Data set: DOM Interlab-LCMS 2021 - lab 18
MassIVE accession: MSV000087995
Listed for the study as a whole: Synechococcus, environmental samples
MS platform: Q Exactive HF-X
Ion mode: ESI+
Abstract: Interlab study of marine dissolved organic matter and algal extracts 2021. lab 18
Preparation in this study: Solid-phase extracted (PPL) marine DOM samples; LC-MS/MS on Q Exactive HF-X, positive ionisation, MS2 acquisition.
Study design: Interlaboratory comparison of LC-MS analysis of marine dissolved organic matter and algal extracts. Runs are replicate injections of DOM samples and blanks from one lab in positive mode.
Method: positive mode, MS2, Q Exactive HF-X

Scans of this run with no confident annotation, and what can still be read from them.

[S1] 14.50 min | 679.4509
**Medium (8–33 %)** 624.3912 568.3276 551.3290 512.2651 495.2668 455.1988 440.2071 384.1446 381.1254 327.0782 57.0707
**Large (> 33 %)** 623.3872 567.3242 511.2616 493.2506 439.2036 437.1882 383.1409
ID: Mass differences fit C4H8 to 623.3872. By mass alone: 57.0707 C4H9+.

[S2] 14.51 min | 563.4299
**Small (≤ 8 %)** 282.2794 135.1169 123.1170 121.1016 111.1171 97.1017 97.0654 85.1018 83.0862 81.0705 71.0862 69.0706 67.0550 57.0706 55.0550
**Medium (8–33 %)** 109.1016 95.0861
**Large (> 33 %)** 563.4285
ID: By mass alone: 135.1169 C10H15+, 123.1170 C9H15+, 121.1016 C9H13+, 111.1171 C8H15+, 109.1016 C8H13+, 97.1017 C7H13+, 97.0654 C6H9O+, 95.0861 C7H11+, 85.1018 C6H13+, 83.0862 C6H11+, 81.0705 C6H9+, 71.0862 C5H11+, 69.0706 C5H9+, 67.0550 C5H7+, 57.0706 C4H9+, 55.0550 C4H7+.

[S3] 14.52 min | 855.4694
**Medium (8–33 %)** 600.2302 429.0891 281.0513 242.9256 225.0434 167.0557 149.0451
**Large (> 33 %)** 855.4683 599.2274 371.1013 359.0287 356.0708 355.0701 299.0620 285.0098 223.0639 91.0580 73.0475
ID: No confident match or formula.

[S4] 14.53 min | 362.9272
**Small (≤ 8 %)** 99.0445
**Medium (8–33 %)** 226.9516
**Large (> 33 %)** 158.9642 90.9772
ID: Reads as salt cluster ion (C5H5O10Na6+). Confidence 0.94.

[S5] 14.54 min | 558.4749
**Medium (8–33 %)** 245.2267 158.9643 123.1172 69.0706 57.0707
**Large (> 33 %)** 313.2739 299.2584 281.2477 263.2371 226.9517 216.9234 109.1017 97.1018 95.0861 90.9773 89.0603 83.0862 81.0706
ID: Tentative composition C32H64NO6+. Confidence 0.58.
Peak formulas, by exact mass: 313.2739: C19H37O3+; 299.2584: C18H35O3+; 281.2477: C18H33O2+; 263.2371: C18H31O+; 245.2267: C18H29+; 123.1172: C9H15+; 109.1017: C8H13+; 97.1018: C7H13+; 95.0861: C7H11+; 83.0862: C6H11+; 81.0706: C6H9+; 69.0706: C5H9+; 57.0707: C4H9+

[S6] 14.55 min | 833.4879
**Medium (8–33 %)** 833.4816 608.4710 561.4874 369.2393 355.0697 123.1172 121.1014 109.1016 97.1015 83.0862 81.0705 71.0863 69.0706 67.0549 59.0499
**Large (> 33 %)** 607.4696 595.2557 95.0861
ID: A weak lead: SQDG 32:0, C41H78O12S, [M+K]+. This ion alone may not settle the call. Confidence 0.53.
Peak formulas, by exact mass: 833.4816: C41H78KO12S+ (precursor); 595.2557: C25H48KO11S+; 369.2393: C19H38KO4+; 355.0697: C12H19O10S+; 123.1172: C9H15+; 121.1014: C9H13+; 109.1016: C8H13+; 97.1015: C7H13+; 95.0861: C7H11+; 83.0862: C6H11+; 81.0705: C6H9+; 71.0863: C5H11+; 69.0706: C5H9+; 67.0549: C5H7+; 59.0499: C3H7O+

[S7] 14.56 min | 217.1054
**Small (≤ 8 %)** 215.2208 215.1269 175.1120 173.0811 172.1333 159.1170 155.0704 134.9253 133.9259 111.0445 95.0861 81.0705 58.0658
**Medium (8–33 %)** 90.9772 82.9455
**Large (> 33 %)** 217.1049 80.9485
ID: Likely inorganic or metal-containing ion. Confidence 0.80.

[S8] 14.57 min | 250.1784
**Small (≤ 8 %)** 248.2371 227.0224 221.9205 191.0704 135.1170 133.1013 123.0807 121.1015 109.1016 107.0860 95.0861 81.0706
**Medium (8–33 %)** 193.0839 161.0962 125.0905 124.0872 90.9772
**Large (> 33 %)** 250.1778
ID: The ion is C13H25NNaO2+. This ion alone may not settle the call.
